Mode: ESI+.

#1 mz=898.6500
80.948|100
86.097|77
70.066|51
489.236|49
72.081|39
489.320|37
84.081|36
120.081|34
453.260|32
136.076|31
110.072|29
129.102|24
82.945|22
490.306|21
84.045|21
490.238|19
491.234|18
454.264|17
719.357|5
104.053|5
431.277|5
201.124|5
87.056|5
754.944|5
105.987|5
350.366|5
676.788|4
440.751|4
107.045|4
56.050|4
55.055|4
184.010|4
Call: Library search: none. No confident formula. By mass alone: 136.076 C8H10NO+, 120.081 C8H10N+, 110.072 C5H8N3+, 86.097 C5H12N+, 84.081 C5H10N+, 84.045 C4H6NO+, 72.081 C4H10N+, 70.066 C4H8N+. It comes off at 5.0 min.

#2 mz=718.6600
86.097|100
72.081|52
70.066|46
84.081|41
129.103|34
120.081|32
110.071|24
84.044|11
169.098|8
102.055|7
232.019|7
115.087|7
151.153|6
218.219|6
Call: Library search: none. No confident formula. By mass alone: 169.098 C8H13N2O2+, 120.081 C8H10N+, 115.087 C5H11N2O+, 110.071 C5H8N3+, 102.055 C4H8NO2+, 86.097 C5H12N+, 84.081 C5H10N+, 84.044 C4H6NO+, 72.081 C4H10N+, 70.066 C4H8N+. It comes off at 5.4 min.

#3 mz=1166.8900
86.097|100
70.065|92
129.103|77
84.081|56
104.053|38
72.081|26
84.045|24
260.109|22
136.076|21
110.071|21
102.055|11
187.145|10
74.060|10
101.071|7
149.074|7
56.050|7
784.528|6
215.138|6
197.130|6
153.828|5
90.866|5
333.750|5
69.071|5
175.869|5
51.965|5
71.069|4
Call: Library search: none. No confident formula. By mass alone: 136.076 C8H10NO+, 110.071 C5H8N3+, 102.055 C4H8NO2+, 101.071 C4H9N2O+, 86.097 C5H12N+, 84.081 C5H10N+, 84.045 C4H6NO+, 74.060 C3H8NO+, 72.081 C4H10N+, 70.065 C4H8N+, 56.050 C3H6N+. It comes off at 4.1 min.

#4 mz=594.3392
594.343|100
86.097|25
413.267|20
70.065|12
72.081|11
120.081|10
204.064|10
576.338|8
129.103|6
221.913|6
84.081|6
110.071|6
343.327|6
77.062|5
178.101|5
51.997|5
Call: [M+Na]+ of C33H49NO7; probably Tyr-CA, CC(CCC(=O)NC(Cc1ccc(O)cc1)C(=O)O)C1CCC2C3C(O)CC4CC(O)CCC4(C)C3CC(O)C12C or a near isomer. A better scan would help confirm this. It comes off at 4.7 min.
Candidates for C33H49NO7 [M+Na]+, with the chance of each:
  Tyr-CA, CC(CCC(=O)NC(Cc1ccc(O)cc1)C(=O)O)C1CCC2C3C(O)CC4CC(O)CCC4(C)C3CC(O)C12C, p=24%
  CC(CCC(=O)NC(Cc1ccc(O)cc1)C(=O)O)C1C(O)CC2C3C(O)CC4CC(O)CCC4(C)C3CCC21C (in silico), p=4%
  something else, p=72%
Peak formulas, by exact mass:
  70.065 C4H8N+
  72.081 C4H10N+
  84.081 C5H10N+
  86.097 C5H12N+
  120.081 C8H10N+
  204.064 C9H11NNaO3+
  413.267 C24H38NaO4+
  594.343 C33H49NNaO7+ precursor

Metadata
Organism or sample type: Mus musculus
Mass spectrometer: Q Exactive
Sample: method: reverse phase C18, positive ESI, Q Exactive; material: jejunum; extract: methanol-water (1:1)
Dataset: ABX 3D Mouse Plates 1-16
